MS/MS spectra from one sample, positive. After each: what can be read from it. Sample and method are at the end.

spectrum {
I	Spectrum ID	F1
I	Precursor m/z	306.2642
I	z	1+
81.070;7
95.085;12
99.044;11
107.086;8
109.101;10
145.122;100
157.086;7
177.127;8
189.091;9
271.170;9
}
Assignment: Tentative composition C16H36NO4+. This scan alone may not settle the call. Retention time: 569 s.

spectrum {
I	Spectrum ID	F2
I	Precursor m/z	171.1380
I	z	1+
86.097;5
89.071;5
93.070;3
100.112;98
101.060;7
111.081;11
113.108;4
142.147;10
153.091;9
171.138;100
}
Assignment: Main product ions: 111.081 C7H11O+, 101.060 C5H9O2+. Likely formula C10H18O2 ([M+H]+, ion C10H19O2+). Retention time: 603 s.

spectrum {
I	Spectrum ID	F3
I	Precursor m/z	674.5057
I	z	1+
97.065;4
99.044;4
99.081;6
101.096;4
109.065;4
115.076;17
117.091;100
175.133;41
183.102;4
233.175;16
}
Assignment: Assigned ions: 175.133 C9H19O3+, 117.091 C6H13O2+, 115.076 C6H11O2+. Tentatively PPG (11), CC(O)COC(C)COC(C)COC(C)COC(C)COC(C)COC(C)COC(C)COC(C)COC(C)COC(C)CO (C33H68O12, [M+NH4]+). Class: Organooxygen compounds. Retention time: 579 s.
Possible structures for C33H68O12 [M+NH4]+ (probability): PPG (11), CC(O)COC(C)COC(C)COC(C)COC(C)COC(C)COC(C)COC(C)COC(C)COC(C)COC(C)CO (0.68); something else (0.32)

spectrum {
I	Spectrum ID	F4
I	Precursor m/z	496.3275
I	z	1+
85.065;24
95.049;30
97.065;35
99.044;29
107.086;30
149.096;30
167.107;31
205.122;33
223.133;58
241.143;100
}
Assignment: Fragment formulas: 241.143 C13H21O4+, 223.133 C13H19O3+. Likely formula C27H42O7 ([M+NH4]+, ion C27H46NO7+). Retention time: 601 s.

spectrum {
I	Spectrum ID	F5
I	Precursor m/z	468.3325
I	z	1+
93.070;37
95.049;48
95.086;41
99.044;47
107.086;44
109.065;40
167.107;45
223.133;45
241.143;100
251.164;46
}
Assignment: The ion is C26H46NO6+. This scan alone may not settle the call. Retention time: 608 s.

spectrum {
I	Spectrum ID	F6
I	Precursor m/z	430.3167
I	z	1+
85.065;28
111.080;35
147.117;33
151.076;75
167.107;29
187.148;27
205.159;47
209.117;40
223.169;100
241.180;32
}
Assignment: Candidate ion formulas, none certain: C23H44NO6+ (score 0.88, explains 100%). If C23H44NO6+: main product ions: 223.169 C14H23O2+, 209.117 C12H17O3+, 205.159 C14H21O+, 151.076 C9H11O2+, 147.117 C11H15+, 111.080 C7H11O+. Retention time: 593 s.

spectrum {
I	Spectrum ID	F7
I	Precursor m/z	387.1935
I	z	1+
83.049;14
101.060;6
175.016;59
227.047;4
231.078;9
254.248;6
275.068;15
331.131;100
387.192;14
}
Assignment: Losses from the precursor: C4H8 to 331.131. Fragment formulas: 101.060 C5H9O2+, 83.049 C5H7O+. Likely formula C21H26N2O5 ([M+H]+, ion C21H27N2O5+). Retention time: 578 s.

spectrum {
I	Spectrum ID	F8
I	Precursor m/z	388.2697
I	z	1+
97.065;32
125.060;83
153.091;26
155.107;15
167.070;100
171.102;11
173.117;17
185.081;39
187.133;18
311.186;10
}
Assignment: Assigned ions: 185.081 C9H13O4+, 167.070 C9H11O3+, 97.065 C6H9O+. Likely formula C20H34O6 ([M+NH4]+, ion C20H38NO6+). Retention time: 582 s.

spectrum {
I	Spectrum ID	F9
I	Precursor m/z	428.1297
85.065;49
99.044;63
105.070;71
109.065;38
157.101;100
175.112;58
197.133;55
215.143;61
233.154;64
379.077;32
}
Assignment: Candidate ion formulas, none certain: C17H22N3O10+ (score 0.78, explains 100%). Top candidate: [M+H]+ of C17H21N3O10. If C17H22N3O10+: fragments: 233.154 C15H21O2+, 157.101 C12H13+, 105.070 C8H9+. Retention time: 592 s.

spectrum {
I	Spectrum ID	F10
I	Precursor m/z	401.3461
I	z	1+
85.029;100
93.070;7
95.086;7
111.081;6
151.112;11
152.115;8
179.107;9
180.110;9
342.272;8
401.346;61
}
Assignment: Tentative composition C23H46NO4+. What was isolated is the M+1 isotope of that ion. Retention time: 607 s.

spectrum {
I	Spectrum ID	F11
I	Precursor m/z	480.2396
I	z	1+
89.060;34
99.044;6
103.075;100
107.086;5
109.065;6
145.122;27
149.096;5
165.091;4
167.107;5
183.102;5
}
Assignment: Fragments with one fitting formula: 145.122 C8H17O2+, 103.075 C5H11O2+, 89.060 C4H9O2+. Candidate ion formulas, none certain: C28H34NO6+ (score 0.19, explains 100%). Retention time: 586 s.

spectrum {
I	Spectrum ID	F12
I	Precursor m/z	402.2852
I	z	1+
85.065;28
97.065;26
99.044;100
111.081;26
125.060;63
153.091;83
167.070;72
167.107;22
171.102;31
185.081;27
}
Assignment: Fragment formulas: 185.081 C9H13O4+, 171.102 C9H15O3+, 167.070 C9H11O3+, 99.044 C5H7O2+, 97.065 C6H9O+, 85.065 C5H9O+. Likely formula C21H36O6 ([M+NH4]+, ion C21H40NO6+). Retention time: 601 s.
Possible structures for C21H36O6 [M+NH4]+ (probability): CCC1C(O)CC2(OC1C)OC(C(C)C=CCCC(=O)O)C(C)C(O)C2C (in silico) (0.07); CCCC(=O)CC1CCC(C(C)C(O)C(C)C2CCC(C(C)C(=O)O)O2)O1 (0.06); CCC1OC(=O)C(C)C(O)C(C)C(O)C(C)CC(C)C(=O)C(C)C(=O)C1C (in silico) (0.05); CCCCC(=O)C=C(C)CC1OCC(CC2OC2C(C)C(C)O)C(O)C1O (0.04); something else (0.78)

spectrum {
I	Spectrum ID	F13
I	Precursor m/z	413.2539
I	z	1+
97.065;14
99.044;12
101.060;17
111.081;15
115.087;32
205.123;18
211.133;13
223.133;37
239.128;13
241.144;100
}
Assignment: Fragment formulas: 241.144 C13H21O4+, 223.133 C13H19O3+. Likely formula C22H36O7 ([M+H]+, ion C22H37O7+). Retention time: 569 s.

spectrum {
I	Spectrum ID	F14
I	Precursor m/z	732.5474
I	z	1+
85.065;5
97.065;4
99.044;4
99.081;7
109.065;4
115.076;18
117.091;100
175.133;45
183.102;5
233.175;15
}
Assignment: Main product ions: 233.175 C12H25O4+, 175.133 C9H19O3+, 117.091 C6H13O2+, 115.076 C6H11O2+. Tentatively PPG (12), CC(O)COC(C)COC(C)COC(C)COC(C)COC(C)COC(C)COC(C)COC(C)COC(C)COC(C)COC(C)CO (C36H74O13, [M+NH4]+). Class: Organooxygen compounds. Retention time: 595 s.
Possible structures for C36H74O13 [M+NH4]+ (probability): PPG (12), CC(O)COC(C)COC(C)COC(C)COC(C)COC(C)COC(C)COC(C)COC(C)COC(C)COC(C)COC(C)CO (0.66); OCCCOCCCOCCCOCCCOCCCOCCCOCCCOCCCOCCCOCCCOCCCOCCCO (0.05); something else (0.29)

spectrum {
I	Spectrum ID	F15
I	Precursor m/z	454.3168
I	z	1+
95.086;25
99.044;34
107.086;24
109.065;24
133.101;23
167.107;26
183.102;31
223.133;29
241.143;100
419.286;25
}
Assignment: Fragments: 241.143 C13H21O4+, 99.044 C5H7O2+. Likely formula C25H40O6 ([M+NH4]+, ion C25H44NO6+). Retention time: 590 s.

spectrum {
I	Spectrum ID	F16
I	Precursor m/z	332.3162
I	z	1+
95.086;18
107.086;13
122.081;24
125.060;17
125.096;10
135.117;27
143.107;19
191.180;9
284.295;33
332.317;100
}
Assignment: Fragments: 284.295 C18H38NO+, 135.117 C10H15+, 122.081 C4H12NO3+. Tentative composition C19H42NO3+. Retention time: 584 s.

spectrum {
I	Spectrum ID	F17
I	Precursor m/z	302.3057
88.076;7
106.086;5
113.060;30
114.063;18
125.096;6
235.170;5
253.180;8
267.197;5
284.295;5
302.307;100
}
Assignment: Losses from the precursor: H2O to 284.295. Main product ions: 284.295 C18H38NO+, 125.096 C8H13O+. The ion is C18H40NO2+. Retention time: 571 s.

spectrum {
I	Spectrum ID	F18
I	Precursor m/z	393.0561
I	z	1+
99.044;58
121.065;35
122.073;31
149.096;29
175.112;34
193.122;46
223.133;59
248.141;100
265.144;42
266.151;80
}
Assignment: Fragments with one fitting formula: 121.065 C8H9O+, 99.044 C5H7O2+. Retention time: 604 s.

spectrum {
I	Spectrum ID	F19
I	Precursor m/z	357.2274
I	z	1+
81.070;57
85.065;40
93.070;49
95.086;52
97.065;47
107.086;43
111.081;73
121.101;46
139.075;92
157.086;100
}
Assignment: Peaks explained: 157.086 C8H13O3+, 111.081 C7H11O+, 95.086 C7H11+, 81.070 C6H9+. Likely formula C19H32O6 ([M+H]+, ion C19H33O6+). Retention time: 605 s.

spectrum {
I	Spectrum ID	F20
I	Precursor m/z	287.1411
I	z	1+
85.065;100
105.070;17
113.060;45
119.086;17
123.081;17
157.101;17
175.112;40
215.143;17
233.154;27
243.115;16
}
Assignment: Fragments with one fitting formula: 113.060 C6H9O2+, 105.070 C8H9+, 85.065 C5H9O+. Candidate ion formulas, none certain: C14H24O4P+ (score 0.45, explains 89%); C15H24ClO3+ (score 0.11, explains 100%). Retention time: 572 s.

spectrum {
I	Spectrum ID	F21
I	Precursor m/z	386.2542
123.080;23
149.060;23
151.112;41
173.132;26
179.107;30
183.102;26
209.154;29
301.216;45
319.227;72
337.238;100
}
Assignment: Fragment formulas: 209.154 C13H21O2+, 179.107 C11H15O2+, 151.112 C10H15O+. Tentative composition C20H36NO6+. Retention time: 595 s.

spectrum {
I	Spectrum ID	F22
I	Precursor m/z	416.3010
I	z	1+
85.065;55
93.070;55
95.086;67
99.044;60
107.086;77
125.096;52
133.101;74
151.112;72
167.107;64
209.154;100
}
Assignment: Fragment formulas: 209.154 C13H21O2+, 151.112 C10H15O+, 107.086 C8H11+, 95.086 C7H11+. Likely formula C22H38O6 ([M+NH4]+, ion C22H42NO6+). Retention time: 590 s.

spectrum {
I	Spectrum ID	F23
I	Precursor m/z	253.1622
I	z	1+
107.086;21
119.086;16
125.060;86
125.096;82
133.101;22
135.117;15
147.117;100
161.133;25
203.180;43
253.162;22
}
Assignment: Main product ions: 147.117 C11H15+, 125.096 C8H13O+. Tentative composition C15H25OS+. Retention time: 597 s.

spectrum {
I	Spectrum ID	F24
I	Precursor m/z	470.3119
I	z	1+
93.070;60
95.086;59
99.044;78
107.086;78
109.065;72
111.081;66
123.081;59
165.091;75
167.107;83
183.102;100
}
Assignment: Peaks explained: 183.102 C10H15O3+, 167.107 C10H15O2+. Likely formula C25H40O7 ([M+NH4]+, ion C25H44NO7+). Retention time: 585 s.

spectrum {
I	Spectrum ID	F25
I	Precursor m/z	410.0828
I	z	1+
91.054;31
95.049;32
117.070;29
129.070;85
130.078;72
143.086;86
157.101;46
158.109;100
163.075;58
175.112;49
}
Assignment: Fragments with one fitting formula: 157.101 C12H13+, 143.086 C11H11+, 129.070 C10H9+. Retention time: 587 s.

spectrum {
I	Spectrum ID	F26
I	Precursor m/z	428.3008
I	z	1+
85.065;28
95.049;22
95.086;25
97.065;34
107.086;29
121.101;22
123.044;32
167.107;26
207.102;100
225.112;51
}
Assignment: Fragment formulas: 225.112 C12H17O4+, 207.102 C12H15O3+. Tentative composition C23H42NO6+. Retention time: 608 s.

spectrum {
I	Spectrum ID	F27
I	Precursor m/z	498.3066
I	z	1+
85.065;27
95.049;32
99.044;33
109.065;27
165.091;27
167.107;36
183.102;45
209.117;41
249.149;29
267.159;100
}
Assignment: Fragments: 267.159 C15H23O4+, 209.117 C12H17O3+, 183.102 C10H15O3+, 167.107 C10H15O2+. Likely formula C26H40O8 ([M+NH4]+, ion C26H44NO8+). Retention time: 591 s.

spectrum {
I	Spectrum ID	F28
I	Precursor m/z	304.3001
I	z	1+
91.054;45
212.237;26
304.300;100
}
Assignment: Fragments: 212.237 C14H30N+, 91.054 C7H7+. Benzododecinium, CCCCCCCCCCCC[N+](C)(C)Cc1ccccc1 or a close isomer (C21H38N, [M]+). Class: Benzene and substituted derivatives. Retention time: 589 s.
Possible structures for C21H38N [M]+ (probability): Benzododecinium, CCCCCCCCCCCC[N+](C)(C)Cc1ccccc1 (0.97); something else (0.03)

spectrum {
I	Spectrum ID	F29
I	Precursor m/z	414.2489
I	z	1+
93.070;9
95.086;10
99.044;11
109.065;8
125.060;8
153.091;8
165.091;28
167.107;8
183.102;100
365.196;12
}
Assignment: Fragments: 365.196 C20H29O6+, 183.102 C10H15O3+, 99.044 C5H7O2+. Likely formula C21H32O7 ([M+NH4]+, ion C21H36NO7+). Retention time: 572 s.

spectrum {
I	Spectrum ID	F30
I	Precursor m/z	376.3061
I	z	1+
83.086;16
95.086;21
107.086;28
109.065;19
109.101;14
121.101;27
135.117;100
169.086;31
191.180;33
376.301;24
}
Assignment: Fragments: 191.180 C14H23+, 135.117 C10H15+. Likely formula C20H38O5 ([M+NH4]+, ion C20H42NO5+). Retention time: 590 s.

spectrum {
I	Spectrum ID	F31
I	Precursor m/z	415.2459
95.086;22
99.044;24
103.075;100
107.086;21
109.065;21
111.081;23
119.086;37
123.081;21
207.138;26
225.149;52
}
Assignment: [M+H]+ of C18H39O8P; probably bis(2-butoxyethyl) 2-(3-hydroxybutoxy)ethyl phosphate, CCCCOCCOP(=O)(OCCOCCCC)OCCOCCC(C)O or a near isomer. Class: Organic phosphoric acids and derivatives. This scan alone may not settle the call. Retention time: 584 s.

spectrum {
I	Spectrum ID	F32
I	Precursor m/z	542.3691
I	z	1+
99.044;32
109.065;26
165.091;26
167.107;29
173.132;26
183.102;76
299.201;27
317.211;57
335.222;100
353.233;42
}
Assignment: Peaks explained: 353.233 C20H33O5+, 335.222 C20H31O4+, 183.102 C10H15O3+, 99.044 C5H7O2+. Likely formula C29H48O8 ([M+NH4]+, ion C29H52NO8+). Retention time: 598 s.

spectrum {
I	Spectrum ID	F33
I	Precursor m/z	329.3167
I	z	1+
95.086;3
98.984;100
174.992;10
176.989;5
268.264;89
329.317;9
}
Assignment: The ion is C19H41N2O2+. Some main peaks are unassigned, so the spectrum may be mixed. Retention time: 571 s.

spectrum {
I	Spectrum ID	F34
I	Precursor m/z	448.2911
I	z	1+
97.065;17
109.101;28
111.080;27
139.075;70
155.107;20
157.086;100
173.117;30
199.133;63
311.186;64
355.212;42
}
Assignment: Fragment formulas: 199.133 C11H19O3+, 157.086 C8H13O3+. Likely formula C22H38O8 ([M+NH4]+, ion C22H42NO8+). Retention time: 571 s.

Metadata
Source given for the study: environmental samples
Acquired on: Q Exactive
Study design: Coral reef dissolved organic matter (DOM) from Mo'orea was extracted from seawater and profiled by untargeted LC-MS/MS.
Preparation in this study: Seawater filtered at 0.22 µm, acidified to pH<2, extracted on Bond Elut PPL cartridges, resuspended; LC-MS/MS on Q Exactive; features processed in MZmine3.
Setting: coral reef, Mo'orea
Material: seawater DOM (PPL extract)
Method: Q Exactive LC-MS/MS, PPL extract
Dataset: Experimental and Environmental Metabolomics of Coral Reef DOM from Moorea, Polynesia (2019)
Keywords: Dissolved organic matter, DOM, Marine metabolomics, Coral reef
